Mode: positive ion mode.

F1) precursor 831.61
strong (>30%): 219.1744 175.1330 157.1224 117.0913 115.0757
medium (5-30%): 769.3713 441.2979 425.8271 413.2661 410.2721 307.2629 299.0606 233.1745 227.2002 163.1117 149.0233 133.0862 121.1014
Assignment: Fragments with one fitting formula: 121.1014 C9H13+, 117.0913 C6H13O2+, 115.0757 C6H11O2+. Elutes at 46.5 min.

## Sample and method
Species: Theonella swinhoei
MS platform: Q Exactive
Preparation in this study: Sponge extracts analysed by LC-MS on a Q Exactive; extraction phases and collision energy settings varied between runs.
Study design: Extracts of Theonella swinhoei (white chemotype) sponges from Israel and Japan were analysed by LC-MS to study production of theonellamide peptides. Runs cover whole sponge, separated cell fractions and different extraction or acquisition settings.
Title: Theonella swinhoei (white chemotype)
Accession: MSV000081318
